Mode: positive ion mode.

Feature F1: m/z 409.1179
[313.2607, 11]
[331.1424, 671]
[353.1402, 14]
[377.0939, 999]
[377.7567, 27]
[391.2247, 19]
Likely metal adduct ion. A better scan would help confirm this. RT 4.2 min.

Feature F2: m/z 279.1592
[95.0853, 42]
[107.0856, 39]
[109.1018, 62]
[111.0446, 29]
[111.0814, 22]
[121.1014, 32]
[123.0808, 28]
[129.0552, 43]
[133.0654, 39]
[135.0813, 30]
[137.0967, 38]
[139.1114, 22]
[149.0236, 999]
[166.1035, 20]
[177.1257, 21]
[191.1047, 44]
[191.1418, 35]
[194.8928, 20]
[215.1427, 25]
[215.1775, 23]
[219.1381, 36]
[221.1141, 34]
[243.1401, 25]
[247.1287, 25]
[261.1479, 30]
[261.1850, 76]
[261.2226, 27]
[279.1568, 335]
C16H23O4+; most likely C16H22O4 as [M+H]+. No structure assigned. RT 3.9 min.
Ranked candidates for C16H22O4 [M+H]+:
  0.30 Dibutyl phthalate, CCCCOC(=O)c1ccccc1C(=O)OCCCC
  0.06 Diisobutyl phthalate, CC(C)COC(=O)c1ccccc1C(=O)OCC(C)C
  0.05 Octyl hydrogen phthalate, CCCCCCCCOC(=O)c1ccccc1C(=O)O
  0.03 MEHP, CCCCC(CC)COC(=O)c1ccccc1C(=O)O
  0.56 something else

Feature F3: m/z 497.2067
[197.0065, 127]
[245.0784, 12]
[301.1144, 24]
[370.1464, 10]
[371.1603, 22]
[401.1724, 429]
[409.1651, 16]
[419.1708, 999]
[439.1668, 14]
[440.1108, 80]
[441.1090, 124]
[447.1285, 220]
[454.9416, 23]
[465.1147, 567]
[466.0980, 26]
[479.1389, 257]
Ion formula probably C25H30ClN6O3+. A better scan would help confirm this. RT 4.3 min.

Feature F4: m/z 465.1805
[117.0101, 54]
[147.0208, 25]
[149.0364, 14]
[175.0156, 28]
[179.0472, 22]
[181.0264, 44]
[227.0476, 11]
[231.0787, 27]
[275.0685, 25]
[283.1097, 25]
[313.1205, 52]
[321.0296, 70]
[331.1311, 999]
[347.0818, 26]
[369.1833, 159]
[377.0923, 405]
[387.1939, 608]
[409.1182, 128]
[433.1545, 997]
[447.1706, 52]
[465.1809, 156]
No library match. Ranked ion formulas (unconfirmed): C20H35O8P2+ (score 0.78, explains 100%). The first would be C20H34O8P2 as [M+H]+. Losses from the precursor: CH4O to 433.1545, C4H8 to 409.1182. RT 4.4 min.

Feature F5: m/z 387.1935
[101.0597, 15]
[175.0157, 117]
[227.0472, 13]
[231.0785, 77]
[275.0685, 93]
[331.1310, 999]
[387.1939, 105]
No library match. Ranked ion formulas (unconfirmed): C19H32O6P+ (score 0.44, explains 100%). Losses from the precursor: C4H8 to 331.1310. RT 4.4 min.

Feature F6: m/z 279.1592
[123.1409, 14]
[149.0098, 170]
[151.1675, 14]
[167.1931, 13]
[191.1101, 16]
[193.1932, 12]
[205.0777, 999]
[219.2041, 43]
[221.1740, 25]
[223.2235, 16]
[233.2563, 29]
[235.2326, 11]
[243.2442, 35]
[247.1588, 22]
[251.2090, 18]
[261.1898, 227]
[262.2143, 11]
Composition C16H23O4+; not identified further. A better scan would help confirm this. Much of the strong signal is not assigned to this ion. RT 3.9 min.

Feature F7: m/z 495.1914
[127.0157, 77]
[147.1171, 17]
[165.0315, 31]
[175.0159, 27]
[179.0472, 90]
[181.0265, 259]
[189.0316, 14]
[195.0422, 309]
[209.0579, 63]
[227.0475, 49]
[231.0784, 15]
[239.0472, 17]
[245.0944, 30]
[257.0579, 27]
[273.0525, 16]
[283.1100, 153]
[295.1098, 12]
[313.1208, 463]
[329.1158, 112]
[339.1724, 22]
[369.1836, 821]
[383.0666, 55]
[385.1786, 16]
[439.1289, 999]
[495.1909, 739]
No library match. Ranked ion formulas (unconfirmed): C21H37O9P2+ (score 0.78, explains 100%). The first would be C21H36O9P2 as [M+H]+. Losses from the precursor: C4H8 to 439.1289. RT 4.3 min.

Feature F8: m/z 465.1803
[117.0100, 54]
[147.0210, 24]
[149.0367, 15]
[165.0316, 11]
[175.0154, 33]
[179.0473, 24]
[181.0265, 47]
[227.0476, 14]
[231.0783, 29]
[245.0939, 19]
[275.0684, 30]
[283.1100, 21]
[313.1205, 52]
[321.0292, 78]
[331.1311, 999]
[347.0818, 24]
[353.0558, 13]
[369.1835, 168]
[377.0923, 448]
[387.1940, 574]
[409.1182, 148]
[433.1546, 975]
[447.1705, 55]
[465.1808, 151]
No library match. Ranked ion formulas (unconfirmed): C20H35O8P2+ (score 0.82, explains 100%). The first would be C20H34O8P2 as [M+H]+. Losses from the precursor: CH4O to 433.1546, C4H8 to 409.1182. RT 4.3 min.

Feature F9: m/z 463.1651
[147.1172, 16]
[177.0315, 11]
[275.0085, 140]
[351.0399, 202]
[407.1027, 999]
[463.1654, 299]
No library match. Ranked ion formulas (unconfirmed): C29H23N2O4+ (score 0.53, explains 95%). The first would be C29H22N2O4 as [M+H]+. Losses from the precursor: C4H8 to 407.1027. RT 4.2 min.

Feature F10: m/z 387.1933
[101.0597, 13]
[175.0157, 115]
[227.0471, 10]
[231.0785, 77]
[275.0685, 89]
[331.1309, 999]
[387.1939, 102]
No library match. Ranked ion formulas (unconfirmed): C19H32O6P+ (score 0.58, explains 100%); C24H28NaO3+ (score 0.08, explains 100%). Losses from the precursor: C4H8 to 331.1309. RT 4.0 min.

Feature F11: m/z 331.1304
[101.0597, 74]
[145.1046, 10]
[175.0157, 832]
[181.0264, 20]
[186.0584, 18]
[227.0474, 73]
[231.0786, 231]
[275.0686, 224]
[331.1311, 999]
Ion formula probably C15H24O6P+. RT 4.2 min.
Ranked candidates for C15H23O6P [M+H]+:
  0.15 CCCCOP(=O)(OCC1(CO)COC1)Oc1ccccc1 (in silico)
  0.85 something else

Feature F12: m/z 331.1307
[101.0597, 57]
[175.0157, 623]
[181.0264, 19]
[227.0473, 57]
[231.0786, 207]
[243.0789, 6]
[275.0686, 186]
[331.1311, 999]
Ion formula probably C15H24O6P+. RT 4.5 min.
Ranked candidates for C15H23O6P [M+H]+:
  0.15 CCCCOP(=O)(OCC1(CO)COC1)Oc1ccccc1 (in silico)
  0.85 something else

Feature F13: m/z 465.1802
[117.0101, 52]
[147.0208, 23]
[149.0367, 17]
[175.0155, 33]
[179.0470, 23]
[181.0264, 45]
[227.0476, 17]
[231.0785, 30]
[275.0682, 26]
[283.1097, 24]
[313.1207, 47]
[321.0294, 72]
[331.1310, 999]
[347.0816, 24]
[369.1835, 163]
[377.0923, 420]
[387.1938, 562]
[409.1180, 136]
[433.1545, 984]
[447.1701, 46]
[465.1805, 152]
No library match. Ranked ion formulas (unconfirmed): C20H35O8P2+ (score 0.81, explains 100%). The first would be C20H34O8P2 as [M+H]+. Losses from the precursor: CH4O to 433.1545, C4H8 to 409.1180. RT 4.1 min.

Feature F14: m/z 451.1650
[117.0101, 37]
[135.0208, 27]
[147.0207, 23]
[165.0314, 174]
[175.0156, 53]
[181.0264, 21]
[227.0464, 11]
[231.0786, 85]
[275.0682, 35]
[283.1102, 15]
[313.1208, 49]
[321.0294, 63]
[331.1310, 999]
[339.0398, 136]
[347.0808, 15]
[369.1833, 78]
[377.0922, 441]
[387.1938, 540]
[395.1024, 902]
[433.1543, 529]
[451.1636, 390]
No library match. Ranked ion formulas (unconfirmed): C19H33O8P2+ (score 0.66, explains 100%). The first would be C19H32O8P2 as [M+H]+. Losses from the precursor: H2O to 433.1543, C4H8 to 395.1024. RT 3.8 min.

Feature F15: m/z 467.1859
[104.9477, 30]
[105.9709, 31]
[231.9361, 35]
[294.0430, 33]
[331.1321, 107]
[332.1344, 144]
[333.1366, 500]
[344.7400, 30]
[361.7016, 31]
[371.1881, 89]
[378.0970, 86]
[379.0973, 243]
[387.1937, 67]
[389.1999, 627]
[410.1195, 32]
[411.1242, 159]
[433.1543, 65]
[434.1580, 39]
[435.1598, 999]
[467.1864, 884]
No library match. No formula scored well. Losses from the precursor: CH4O to 435.1598, C4H8 to 411.1242. RT 4.4 min.

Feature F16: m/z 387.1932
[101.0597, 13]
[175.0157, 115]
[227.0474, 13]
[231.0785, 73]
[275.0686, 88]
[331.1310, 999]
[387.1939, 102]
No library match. Ranked ion formulas (unconfirmed): C19H32O6P+ (score 0.60, explains 100%); C24H28NaO3+ (score 0.10, explains 100%). The first would be C19H31O6P as [M+H]+. Losses from the precursor: C4H8 to 331.1310. RT 4.2 min.

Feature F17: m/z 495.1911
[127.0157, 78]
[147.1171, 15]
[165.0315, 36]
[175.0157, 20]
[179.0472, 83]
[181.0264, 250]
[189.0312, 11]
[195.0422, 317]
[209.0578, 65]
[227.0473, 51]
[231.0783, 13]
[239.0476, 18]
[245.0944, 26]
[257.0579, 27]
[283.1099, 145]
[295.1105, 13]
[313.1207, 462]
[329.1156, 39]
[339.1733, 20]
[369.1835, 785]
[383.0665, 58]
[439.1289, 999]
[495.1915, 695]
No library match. Ranked ion formulas (unconfirmed): C21H37O9P2+ (score 0.83, explains 100%). The first would be C21H36O9P2 as [M+H]+. Losses from the precursor: C4H8 to 439.1289. RT 4.4 min.

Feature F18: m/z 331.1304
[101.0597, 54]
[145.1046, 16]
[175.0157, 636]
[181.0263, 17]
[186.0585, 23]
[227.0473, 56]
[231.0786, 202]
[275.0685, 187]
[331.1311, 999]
Ion formula probably C15H24O6P+. RT 4.0 min.
Ranked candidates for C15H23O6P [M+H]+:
  0.15 CCCCOP(=O)(OCC1(CO)COC1)Oc1ccccc1 (in silico)
  0.85 something else

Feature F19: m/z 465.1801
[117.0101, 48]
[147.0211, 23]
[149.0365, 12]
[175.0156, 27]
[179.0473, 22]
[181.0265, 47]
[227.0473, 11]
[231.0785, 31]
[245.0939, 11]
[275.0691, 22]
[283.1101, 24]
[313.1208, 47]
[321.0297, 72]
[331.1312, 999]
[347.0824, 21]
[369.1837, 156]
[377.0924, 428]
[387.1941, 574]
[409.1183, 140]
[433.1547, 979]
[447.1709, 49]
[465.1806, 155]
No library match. Ranked ion formulas (unconfirmed): C20H35O8P2+ (score 0.80, explains 100%). The first would be C20H34O8P2 as [M+H]+. Losses from the precursor: CH4O to 433.1547, C4H8 to 409.1183. RT 4.0 min.

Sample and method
MS platform: LTQ Velos ETD
Preparation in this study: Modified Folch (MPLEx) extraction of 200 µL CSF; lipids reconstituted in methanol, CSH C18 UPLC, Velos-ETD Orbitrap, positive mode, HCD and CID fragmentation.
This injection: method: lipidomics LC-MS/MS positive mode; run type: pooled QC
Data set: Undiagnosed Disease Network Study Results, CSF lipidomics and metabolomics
